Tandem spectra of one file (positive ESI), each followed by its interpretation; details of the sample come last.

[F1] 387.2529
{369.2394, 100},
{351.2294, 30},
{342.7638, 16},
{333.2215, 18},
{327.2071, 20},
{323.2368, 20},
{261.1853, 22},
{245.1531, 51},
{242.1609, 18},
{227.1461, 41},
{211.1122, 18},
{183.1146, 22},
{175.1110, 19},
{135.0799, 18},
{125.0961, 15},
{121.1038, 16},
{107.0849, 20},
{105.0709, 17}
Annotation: The ion is C24H35O4+. Elutes at 9.5 min.

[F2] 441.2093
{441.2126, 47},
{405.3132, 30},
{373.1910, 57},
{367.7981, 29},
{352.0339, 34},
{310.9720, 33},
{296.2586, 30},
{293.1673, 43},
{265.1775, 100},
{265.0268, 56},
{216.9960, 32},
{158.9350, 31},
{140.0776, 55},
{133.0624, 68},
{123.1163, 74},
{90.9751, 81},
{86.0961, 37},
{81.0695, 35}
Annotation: Precursor loses C6H8O6 to 265.1775. By mass alone: 123.1163 C9H15+, 86.0961 C5H12N+, 81.0695 C6H9+. Commonly read as 86.0961 (leucine or isoleucine immonium), though other structures fit. Formula: undetermined. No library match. Elutes at 9.3 min.

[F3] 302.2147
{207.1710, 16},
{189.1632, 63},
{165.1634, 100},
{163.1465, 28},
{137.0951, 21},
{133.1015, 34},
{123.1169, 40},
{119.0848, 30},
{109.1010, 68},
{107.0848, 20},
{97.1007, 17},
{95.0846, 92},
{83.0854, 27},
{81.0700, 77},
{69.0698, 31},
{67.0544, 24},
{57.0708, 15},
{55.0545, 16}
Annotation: Best ion formula, uncertain: C16H32NO2S+. Confidence 0.81. Elutes at 9.5 min.
Annotated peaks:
55.0545 C4H7+
67.0544 C5H7+
69.0698 C5H9+
81.0700 C6H9+
83.0854 C6H11+
95.0846 C7H11+
97.1007 C7H13+
107.0848 C8H11+
109.1010 C8H13+
119.0848 C9H11+
123.1169 C9H15+
133.1015 C10H13+
137.0951 C9H13O+
165.1634 C12H21+
189.1632 C14H21+

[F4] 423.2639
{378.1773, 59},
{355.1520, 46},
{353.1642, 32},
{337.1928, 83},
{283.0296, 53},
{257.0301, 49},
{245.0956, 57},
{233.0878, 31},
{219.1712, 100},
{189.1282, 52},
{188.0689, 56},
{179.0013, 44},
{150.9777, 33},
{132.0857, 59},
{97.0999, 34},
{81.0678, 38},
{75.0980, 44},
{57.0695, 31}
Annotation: Best ion formula, uncertain: C26H35N2O3+. Much of the strong signal is not assigned to this ion. Elutes at 9.3 min.

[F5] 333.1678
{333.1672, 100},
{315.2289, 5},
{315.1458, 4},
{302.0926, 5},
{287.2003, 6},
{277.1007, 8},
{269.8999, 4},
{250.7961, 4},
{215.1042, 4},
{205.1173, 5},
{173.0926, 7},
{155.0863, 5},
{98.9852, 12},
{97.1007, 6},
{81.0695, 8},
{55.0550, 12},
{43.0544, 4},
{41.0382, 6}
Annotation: Best ion formula, uncertain: C17H26NaO5+. This ion alone may not settle the call. Elutes at 9.3 min.

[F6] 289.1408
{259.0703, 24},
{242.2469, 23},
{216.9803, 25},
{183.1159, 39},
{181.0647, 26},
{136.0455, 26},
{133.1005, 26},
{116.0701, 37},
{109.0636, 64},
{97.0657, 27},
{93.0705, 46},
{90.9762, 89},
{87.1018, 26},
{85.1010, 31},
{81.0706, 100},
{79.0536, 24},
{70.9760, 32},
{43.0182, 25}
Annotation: By mass alone: 133.1005 C10H13+, 116.0701 C5H10NO2+, 93.0705 C7H9+, 85.1010 C6H13+, 79.0536 C6H7+, 43.0182 C2H3O+. Formula: undetermined. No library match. Elutes at 9.4 min.

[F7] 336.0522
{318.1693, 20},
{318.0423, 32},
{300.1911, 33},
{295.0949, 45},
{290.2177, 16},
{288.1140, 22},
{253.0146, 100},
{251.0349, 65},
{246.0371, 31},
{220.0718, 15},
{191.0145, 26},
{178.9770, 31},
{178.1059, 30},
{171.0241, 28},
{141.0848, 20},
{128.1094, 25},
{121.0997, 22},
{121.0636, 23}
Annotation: Precursor loses H2O to 318.0423. Formula: undetermined. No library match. Elutes at 8.8 min.

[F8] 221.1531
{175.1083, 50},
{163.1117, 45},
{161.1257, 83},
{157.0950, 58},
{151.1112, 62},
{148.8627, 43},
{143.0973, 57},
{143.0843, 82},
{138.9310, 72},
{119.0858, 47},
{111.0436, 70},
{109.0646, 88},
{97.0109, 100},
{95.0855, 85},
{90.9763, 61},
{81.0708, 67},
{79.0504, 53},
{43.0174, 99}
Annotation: Best ion formula, uncertain: C14H21O2+. Elutes at 9.4 min.

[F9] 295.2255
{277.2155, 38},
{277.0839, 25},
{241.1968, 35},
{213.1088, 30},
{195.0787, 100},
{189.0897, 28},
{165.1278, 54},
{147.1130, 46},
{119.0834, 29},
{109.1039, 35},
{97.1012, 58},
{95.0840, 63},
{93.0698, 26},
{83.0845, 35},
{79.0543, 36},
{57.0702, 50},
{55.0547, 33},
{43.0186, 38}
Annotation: Best ion formula, uncertain: C18H31O3+. Much of the strong signal is not assigned to this ion. Elutes at 9.3 min.

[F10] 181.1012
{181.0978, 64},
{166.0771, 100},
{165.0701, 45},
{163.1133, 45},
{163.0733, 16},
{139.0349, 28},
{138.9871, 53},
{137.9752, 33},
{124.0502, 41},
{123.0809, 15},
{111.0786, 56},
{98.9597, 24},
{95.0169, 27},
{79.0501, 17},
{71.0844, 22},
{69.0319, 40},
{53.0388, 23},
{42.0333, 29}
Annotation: Formula: undetermined. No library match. Elutes at 9.3 min.

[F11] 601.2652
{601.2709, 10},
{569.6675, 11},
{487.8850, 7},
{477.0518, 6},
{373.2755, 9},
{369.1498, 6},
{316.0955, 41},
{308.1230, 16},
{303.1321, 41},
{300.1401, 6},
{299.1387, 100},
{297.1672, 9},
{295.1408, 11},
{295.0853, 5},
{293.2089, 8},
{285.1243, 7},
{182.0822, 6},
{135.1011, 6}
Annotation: Best ion formula, uncertain: C33H37N4O7+. Class: Tetrapyrroles and derivatives. Confidence 0.85. Elutes at 9.5 min.
Annotated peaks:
135.1011 C6H15O3+
295.0853 C20H11N2O+
299.1387 C17H19N2O3+
303.1321 C16H19N2O4+
308.1230 C14H18N3O5+
316.0955 C20H14NO3+
601.2709 precursor

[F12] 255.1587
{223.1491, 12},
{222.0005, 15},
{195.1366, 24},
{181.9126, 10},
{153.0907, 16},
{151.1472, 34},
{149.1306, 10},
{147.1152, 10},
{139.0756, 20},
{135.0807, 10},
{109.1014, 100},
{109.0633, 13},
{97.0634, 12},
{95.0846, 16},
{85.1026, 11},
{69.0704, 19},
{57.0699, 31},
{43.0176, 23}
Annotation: Best ion formula, uncertain: C14H23O4+. Confidence 0.85. Elutes at 8.8 min.
Annotated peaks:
43.0176 C2H3O+
57.0699 C4H9+
69.0704 C5H9+
95.0846 C7H11+
109.1014 C8H13+
135.0807 C9H11O+
139.0756 C8H11O2+
151.1472 C11H19+
153.0907 C9H13O2+
195.1366 C12H19O2+ loss of C2H4O2

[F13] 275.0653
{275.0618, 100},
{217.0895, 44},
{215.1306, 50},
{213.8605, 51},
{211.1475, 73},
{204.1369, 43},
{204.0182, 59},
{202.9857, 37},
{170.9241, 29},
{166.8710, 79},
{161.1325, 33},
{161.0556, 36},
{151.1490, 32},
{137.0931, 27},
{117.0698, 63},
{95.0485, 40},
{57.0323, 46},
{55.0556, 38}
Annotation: By mass alone: 117.0698 C9H9+. Formula: undetermined. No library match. Elutes at 8.8 min.

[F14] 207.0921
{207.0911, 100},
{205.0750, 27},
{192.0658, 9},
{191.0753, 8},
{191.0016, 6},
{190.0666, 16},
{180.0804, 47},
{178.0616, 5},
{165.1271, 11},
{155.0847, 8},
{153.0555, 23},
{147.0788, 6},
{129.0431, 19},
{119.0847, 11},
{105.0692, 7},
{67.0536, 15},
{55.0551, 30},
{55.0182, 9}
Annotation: Best ion formula, uncertain: C14H11N2+. This spectrum alone may not be enough to confirm it. Elutes at 9.2 min.

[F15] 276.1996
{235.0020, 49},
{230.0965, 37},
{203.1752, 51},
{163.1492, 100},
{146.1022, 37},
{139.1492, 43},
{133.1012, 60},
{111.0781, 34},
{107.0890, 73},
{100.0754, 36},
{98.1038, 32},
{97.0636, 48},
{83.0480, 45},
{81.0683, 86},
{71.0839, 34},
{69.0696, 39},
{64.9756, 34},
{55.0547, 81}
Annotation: By mass alone: 100.0754 C5H10NO+, 69.0696 C5H9+, 55.0547 C4H7+. Formula: undetermined. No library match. Elutes at 9.0 min.

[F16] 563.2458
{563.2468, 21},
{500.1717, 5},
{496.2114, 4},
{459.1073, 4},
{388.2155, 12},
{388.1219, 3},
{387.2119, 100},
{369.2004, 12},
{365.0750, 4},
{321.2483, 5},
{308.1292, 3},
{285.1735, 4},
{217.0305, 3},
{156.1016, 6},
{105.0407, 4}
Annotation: Precursor loses C6H8O6 to 387.2119. By mass alone: 156.1016 C8H14NO2+. Formula: undetermined. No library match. Elutes at 9.5 min.

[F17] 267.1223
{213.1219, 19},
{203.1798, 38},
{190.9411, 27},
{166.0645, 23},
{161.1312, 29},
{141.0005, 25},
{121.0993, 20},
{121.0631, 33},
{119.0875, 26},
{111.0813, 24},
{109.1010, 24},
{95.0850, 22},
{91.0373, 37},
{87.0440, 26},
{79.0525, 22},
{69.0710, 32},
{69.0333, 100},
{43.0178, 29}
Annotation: The ion is C14H19O5+. Elutes at 9.0 min.

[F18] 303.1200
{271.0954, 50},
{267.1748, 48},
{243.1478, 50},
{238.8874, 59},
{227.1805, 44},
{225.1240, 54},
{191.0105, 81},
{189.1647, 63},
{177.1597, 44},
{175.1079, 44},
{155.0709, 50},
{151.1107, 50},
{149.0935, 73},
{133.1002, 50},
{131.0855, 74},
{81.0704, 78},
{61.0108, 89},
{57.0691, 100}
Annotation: Best ion formula, uncertain: C15H20NaO5+. Elutes at 9.3 min.

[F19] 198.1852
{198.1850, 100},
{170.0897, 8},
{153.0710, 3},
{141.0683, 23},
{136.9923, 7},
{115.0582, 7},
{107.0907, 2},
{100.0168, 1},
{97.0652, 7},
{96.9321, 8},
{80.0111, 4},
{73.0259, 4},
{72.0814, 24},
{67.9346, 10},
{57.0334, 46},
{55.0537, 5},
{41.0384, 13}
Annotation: Likely formula C12H23NO ([M+H]+, ion C12H24NO+). Confidence 0.87. Elutes at 9.0 min.
Annotated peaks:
41.0384 C3H5+
55.0537 C4H7+
57.0334 C3H5O+
72.0814 C4H10N+
97.0652 C6H9O+
198.1850 precursor

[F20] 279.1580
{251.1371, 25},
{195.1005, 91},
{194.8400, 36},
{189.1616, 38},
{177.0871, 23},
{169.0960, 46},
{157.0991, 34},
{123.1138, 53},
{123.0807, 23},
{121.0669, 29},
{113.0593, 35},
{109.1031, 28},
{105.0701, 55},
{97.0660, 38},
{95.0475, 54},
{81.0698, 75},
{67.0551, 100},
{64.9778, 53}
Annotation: Best ion formula, uncertain: C16H23O4+. Elutes at 9.4 min.

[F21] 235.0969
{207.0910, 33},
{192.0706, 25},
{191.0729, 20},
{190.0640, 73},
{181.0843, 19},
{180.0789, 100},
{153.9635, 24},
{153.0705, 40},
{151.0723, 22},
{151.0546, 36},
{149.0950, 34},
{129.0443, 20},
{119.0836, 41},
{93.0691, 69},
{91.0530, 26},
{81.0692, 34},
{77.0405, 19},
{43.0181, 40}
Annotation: Best ion formula, uncertain: C14H11N4+. This spectrum alone may not be enough to confirm it. Elutes at 9.2 min.

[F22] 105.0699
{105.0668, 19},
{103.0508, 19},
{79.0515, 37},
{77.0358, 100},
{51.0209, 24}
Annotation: The ion is C8H9+. A better scan would help confirm this. Much of the strong signal is not assigned to this ion. Elutes at 8.9 min.

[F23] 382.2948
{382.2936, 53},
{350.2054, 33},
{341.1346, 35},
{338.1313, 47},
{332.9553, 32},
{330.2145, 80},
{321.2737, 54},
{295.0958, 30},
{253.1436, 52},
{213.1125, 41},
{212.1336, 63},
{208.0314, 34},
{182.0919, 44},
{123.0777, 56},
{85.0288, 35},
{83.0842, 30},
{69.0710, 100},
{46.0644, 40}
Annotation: Best ion formula, uncertain: C22H40NO4+. Much of the strong signal is not assigned to this ion. Elutes at 9.5 min.

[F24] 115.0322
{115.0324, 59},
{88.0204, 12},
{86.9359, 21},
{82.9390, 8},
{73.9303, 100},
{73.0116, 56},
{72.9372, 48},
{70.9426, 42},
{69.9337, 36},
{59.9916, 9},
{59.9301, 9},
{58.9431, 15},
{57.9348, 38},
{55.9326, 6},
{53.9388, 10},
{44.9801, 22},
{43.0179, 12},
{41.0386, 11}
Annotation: Precursor loses HCN to 88.0204. By mass alone: 41.0386 C3H5+. Formula: undetermined. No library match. Elutes at 8.7 min.

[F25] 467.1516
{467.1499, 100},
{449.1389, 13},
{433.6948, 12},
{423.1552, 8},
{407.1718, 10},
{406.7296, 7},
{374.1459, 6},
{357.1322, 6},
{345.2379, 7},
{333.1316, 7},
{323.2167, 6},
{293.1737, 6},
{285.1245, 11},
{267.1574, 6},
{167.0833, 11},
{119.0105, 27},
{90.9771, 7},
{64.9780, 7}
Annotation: Best ion formula, uncertain: C20H28NaO11+. Elutes at 9.0 min.

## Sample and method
Source: Homo sapiens
MS platform: 6545 Q-TOF LC/MS
Dose: 5 uL injection
Method: reversed-phase LC
Study: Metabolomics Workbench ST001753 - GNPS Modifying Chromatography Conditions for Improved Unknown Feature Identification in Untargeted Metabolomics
